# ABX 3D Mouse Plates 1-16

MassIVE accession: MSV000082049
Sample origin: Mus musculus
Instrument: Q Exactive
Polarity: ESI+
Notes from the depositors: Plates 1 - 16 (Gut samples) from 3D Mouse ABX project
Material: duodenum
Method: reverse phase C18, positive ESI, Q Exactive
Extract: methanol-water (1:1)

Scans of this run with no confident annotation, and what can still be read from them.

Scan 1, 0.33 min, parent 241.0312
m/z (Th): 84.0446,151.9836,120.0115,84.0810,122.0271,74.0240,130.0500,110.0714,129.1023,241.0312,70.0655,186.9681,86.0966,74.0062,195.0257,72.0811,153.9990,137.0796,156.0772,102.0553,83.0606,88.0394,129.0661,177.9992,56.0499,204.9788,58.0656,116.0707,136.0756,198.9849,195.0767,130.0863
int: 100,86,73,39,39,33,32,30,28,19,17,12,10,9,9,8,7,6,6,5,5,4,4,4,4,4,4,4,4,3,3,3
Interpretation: [M+H]+ of C6H12N2O4S2, probably Cystine, NC(CSSCC(N)C(=O)O)C(=O)O. Likely class: Carboxylic acids and derivatives.
Chance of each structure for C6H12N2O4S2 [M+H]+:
  74% Cystine, NC(CSSCC(N)C(=O)O)C(=O)O
  4% NC(CSSCC(N)C(=O)O)OC=O
  22% something else
Fragment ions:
  m/z 56.0499 C3H6N+
  m/z 70.0655 C4H8N+
  m/z 72.0811 C4H10N+
  m/z 74.0062 C2H4NS+
  m/z 74.0240 C2H4NO2+
  m/z 83.0606 C4H7N2+
  m/z 84.0446 C4H6NO+
  m/z 84.0810 C5H10N+
  m/z 86.0966 C5H12N+
  m/z 88.0394 C3H6NO2+
  m/z 102.0553 C4H8NO2+
  m/z 120.0115 C3H6NO2S+
  m/z 122.0271 C3H8NO2S+
  m/z 129.0661 C5H9N2O2+
  m/z 130.0500 C5H8NO3+
  m/z 151.9836 C3H6NO2S2+ (loss of C3H7NO2)
  m/z 153.9990 C3H8NO2S2+ (loss of C3H5NO2)
  m/z 177.9992 C5H8NO2S2+ (loss of CH5NO2)
  m/z 195.0257 C5H11N2O2S2+ (loss of CH2O2)
  m/z 241.0312 C6H13N2O4S2+ precursor

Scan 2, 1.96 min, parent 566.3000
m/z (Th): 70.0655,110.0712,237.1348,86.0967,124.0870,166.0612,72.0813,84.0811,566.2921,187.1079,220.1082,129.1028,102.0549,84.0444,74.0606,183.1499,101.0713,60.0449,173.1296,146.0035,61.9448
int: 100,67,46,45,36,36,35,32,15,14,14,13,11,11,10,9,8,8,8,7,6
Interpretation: Small ions: 124.0870 C6H10N3+, 110.0712 C5H8N3+, 102.0549 C4H8NO2+, 101.0713 C4H9N2O+, 86.0967 C5H12N+, 84.0811 C5H10N+, 84.0444 C4H6NO+, 74.0606 C3H8NO+, 72.0813 C4H10N+, 70.0655 C4H8N+, 60.0449 C2H6NO+. Commonly read as 110.0712 (histidine immonium), 86.0967 (leucine or isoleucine immonium), 84.0811 (lysine or pipecolate immonium), though other structures fit. Formula candidates: C27H44N5O6S+ 0.10. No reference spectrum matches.

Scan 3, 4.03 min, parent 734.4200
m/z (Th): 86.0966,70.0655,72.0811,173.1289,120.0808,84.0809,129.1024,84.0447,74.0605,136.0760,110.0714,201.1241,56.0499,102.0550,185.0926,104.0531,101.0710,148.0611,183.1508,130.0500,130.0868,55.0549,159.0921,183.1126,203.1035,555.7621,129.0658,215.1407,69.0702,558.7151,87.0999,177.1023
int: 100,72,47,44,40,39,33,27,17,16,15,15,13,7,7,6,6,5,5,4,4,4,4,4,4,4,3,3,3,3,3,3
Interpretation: Small ions: 173.1289 C8H17N2O2+, 136.0760 C8H10NO+, 120.0808 C8H10N+, 110.0714 C5H8N3+, 102.0550 C4H8NO2+, 101.0710 C4H9N2O+, 86.0966 C5H12N+, 84.0809 C5H10N+, 84.0447 C4H6NO+, 74.0605 C3H8NO+, 72.0811 C4H10N+, 70.0655 C4H8N+, 56.0499 C3H6N+. Commonly read as 136.0760 (tyrosine immonium), 120.0808 (phenylalanine immonium), 110.0714 (histidine immonium), though other structures fit. Formula: undetermined. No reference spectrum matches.

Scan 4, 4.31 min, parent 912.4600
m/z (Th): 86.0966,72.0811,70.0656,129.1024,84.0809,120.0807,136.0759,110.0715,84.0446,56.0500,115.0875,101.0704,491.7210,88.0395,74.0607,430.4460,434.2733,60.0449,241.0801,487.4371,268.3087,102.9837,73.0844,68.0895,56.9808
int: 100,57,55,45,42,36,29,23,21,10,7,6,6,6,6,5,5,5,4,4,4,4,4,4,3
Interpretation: Small ions: 136.0759 C8H10NO+, 120.0807 C8H10N+, 110.0715 C5H8N3+, 101.0704 C4H9N2O+, 88.0395 C3H6NO2+, 86.0966 C5H12N+, 84.0809 C5H10N+, 84.0446 C4H6NO+, 74.0607 C3H8NO+, 72.0811 C4H10N+, 70.0656 C4H8N+, 56.0500 C3H6N+. Commonly read as 136.0759 (tyrosine immonium), 120.0807 (phenylalanine immonium), 110.0715 (histidine immonium), though other structures fit. Formula: undetermined. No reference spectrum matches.

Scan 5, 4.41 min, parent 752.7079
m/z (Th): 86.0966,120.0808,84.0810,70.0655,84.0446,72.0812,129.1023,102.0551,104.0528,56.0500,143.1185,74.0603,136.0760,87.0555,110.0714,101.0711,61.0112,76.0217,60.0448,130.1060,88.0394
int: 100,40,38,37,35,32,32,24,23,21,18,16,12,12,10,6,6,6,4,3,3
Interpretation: Small ions: 143.1185 C7H15N2O+, 136.0760 C8H10NO+, 120.0808 C8H10N+, 110.0714 C5H8N3+, 102.0551 C4H8NO2+, 101.0711 C4H9N2O+, 87.0555 C3H7N2O+, 86.0966 C5H12N+, 84.0810 C5H10N+, 84.0446 C4H6NO+, 74.0603 C3H8NO+, 72.0812 C4H10N+, 70.0655 C4H8N+, 56.0500 C3H6N+. Commonly read as 120.0808 (phenylalanine immonium), 86.0966 (leucine or isoleucine immonium), 84.0810 (lysine or pipecolate immonium), though other structures fit. Formula candidates: C46H94N3O2S+ 0.08. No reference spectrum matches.

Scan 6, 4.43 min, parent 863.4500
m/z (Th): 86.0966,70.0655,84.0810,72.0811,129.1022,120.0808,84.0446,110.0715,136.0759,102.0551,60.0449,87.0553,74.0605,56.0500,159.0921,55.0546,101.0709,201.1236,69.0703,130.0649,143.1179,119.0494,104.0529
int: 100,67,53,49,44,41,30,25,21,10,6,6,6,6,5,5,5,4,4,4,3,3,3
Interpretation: Small ions: 159.0921 C10H11N2+, 136.0759 C8H10NO+, 120.0808 C8H10N+, 110.0715 C5H8N3+, 102.0551 C4H8NO2+, 87.0553 C3H7N2O+, 86.0966 C5H12N+, 84.0810 C5H10N+, 84.0446 C4H6NO+, 74.0605 C3H8NO+, 72.0811 C4H10N+, 70.0655 C4H8N+, 60.0449 C2H6NO+, 56.0500 C3H6N+. Commonly read as 136.0759 (tyrosine immonium), 120.0808 (phenylalanine immonium), 110.0715 (histidine immonium), though other structures fit. Formula: undetermined. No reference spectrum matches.

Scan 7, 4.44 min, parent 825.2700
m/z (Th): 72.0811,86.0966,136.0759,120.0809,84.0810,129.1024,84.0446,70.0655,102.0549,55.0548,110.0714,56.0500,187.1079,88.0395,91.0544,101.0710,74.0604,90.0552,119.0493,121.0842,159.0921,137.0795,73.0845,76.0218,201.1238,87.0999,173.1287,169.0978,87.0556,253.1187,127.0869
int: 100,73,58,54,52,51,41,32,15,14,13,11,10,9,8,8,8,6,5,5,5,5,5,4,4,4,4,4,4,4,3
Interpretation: Small ions: 136.0759 C8H10NO+, 120.0809 C8H10N+, 110.0714 C5H8N3+, 102.0549 C4H8NO2+, 101.0710 C4H9N2O+, 91.0544 C7H7+, 90.0552 C3H8NO2+, 88.0395 C3H6NO2+, 86.0966 C5H12N+, 84.0810 C5H10N+, 84.0446 C4H6NO+, 74.0604 C3H8NO+, 72.0811 C4H10N+, 70.0655 C4H8N+, 56.0500 C3H6N+, 55.0548 C4H7+. Commonly read as 136.0759 (tyrosine immonium), 120.0809 (phenylalanine immonium), 86.0966 (leucine or isoleucine immonium), though other structures fit. Formula: undetermined. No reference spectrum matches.

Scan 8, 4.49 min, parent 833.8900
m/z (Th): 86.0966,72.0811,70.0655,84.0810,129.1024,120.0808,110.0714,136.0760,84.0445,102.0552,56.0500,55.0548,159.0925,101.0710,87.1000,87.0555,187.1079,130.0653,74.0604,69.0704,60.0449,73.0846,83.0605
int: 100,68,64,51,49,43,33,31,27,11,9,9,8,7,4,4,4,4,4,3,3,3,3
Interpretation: Small ions: 159.0925 C10H11N2+, 136.0760 C8H10NO+, 120.0808 C8H10N+, 110.0714 C5H8N3+, 102.0552 C4H8NO2+, 101.0710 C4H9N2O+, 86.0966 C5H12N+, 84.0810 C5H10N+, 84.0445 C4H6NO+, 72.0811 C4H10N+, 70.0655 C4H8N+, 56.0500 C3H6N+, 55.0548 C4H7+. Commonly read as 136.0760 (tyrosine immonium), 120.0808 (phenylalanine immonium), 110.0714 (histidine immonium), though other structures fit. Formula: undetermined. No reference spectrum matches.

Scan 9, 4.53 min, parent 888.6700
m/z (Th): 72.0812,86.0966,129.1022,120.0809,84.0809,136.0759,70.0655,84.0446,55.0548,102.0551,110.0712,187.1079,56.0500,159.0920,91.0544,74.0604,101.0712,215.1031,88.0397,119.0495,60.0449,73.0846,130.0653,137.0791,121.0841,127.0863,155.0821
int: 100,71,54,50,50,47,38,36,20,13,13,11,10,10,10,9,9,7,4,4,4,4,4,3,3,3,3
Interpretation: Small ions: 159.0920 C10H11N2+, 136.0759 C8H10NO+, 120.0809 C8H10N+, 110.0712 C5H8N3+, 102.0551 C4H8NO2+, 101.0712 C4H9N2O+, 91.0544 C7H7+, 86.0966 C5H12N+, 84.0809 C5H10N+, 84.0446 C4H6NO+, 74.0604 C3H8NO+, 72.0812 C4H10N+, 70.0655 C4H8N+, 56.0500 C3H6N+, 55.0548 C4H7+. Commonly read as 136.0759 (tyrosine immonium), 120.0809 (phenylalanine immonium), 86.0966 (leucine or isoleucine immonium), though other structures fit. Formula: undetermined. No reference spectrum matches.

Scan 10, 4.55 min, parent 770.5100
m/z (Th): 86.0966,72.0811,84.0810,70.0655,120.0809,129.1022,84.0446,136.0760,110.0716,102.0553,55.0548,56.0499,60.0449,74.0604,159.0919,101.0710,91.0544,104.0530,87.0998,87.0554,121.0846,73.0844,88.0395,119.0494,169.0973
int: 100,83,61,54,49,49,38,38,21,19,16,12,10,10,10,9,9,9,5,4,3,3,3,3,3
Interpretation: Small ions: 159.0919 C10H11N2+, 136.0760 C8H10NO+, 120.0809 C8H10N+, 102.0553 C4H8NO2+, 101.0710 C4H9N2O+, 91.0544 C7H7+, 86.0966 C5H12N+, 84.0810 C5H10N+, 84.0446 C4H6NO+, 74.0604 C3H8NO+, 72.0811 C4H10N+, 70.0655 C4H8N+, 60.0449 C2H6NO+, 56.0499 C3H6N+, 55.0548 C4H7+. Commonly read as 136.0760 (tyrosine immonium), 120.0809 (phenylalanine immonium), 86.0966 (leucine or isoleucine immonium), though other structures fit. Formula: undetermined. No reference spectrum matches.

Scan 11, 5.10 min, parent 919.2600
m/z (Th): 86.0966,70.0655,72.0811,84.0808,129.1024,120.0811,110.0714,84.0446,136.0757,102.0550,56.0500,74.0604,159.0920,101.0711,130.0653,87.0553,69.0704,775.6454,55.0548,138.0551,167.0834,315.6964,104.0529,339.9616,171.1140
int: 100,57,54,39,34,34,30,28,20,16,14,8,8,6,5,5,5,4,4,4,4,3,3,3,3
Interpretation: Small ions: 159.0920 C10H11N2+, 136.0757 C8H10NO+, 130.0653 C9H8N+, 120.0811 C8H10N+, 110.0714 C5H8N3+, 102.0550 C4H8NO2+, 101.0711 C4H9N2O+, 86.0966 C5H12N+, 84.0808 C5H10N+, 84.0446 C4H6NO+, 74.0604 C3H8NO+, 72.0811 C4H10N+, 70.0655 C4H8N+, 56.0500 C3H6N+. Commonly read as 136.0757 (tyrosine immonium), 120.0811 (phenylalanine immonium), 110.0714 (histidine immonium), though other structures fit. Formula: undetermined. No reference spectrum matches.

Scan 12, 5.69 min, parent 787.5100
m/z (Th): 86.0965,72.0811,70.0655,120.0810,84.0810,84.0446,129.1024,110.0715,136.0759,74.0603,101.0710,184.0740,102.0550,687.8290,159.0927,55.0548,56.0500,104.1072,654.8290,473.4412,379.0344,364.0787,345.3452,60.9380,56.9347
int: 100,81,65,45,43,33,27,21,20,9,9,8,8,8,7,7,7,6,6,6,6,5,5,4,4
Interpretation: Small ions: 136.0759 C8H10NO+, 120.0810 C8H10N+, 110.0715 C5H8N3+, 104.1072 C5H14NO+, 102.0550 C4H8NO2+, 101.0710 C4H9N2O+, 86.0965 C5H12N+, 84.0810 C5H10N+, 84.0446 C4H6NO+, 74.0603 C3H8NO+, 72.0811 C4H10N+, 70.0655 C4H8N+, 56.0500 C3H6N+, 55.0548 C4H7+. Commonly read as 136.0759 (tyrosine immonium), 120.0810 (phenylalanine immonium), 110.0715 (histidine immonium), though other structures fit. Formula: undetermined. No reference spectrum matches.

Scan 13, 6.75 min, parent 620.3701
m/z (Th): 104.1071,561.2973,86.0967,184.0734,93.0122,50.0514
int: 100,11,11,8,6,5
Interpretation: A weak lead: LPC 24:5, C32H56NO7P, [M+Na]+.
Fragment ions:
  m/z 86.0967 C5H12N+
  m/z 104.1071 C5H14NO+
  m/z 561.2973 C29H47NaO7P+ (loss of C3H9N)

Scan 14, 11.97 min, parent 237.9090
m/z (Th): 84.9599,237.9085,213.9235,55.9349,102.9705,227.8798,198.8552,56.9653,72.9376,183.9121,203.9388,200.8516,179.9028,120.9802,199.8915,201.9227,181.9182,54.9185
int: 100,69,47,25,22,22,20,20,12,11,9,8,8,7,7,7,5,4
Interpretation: Reads as inorganic or metal-containing ion.
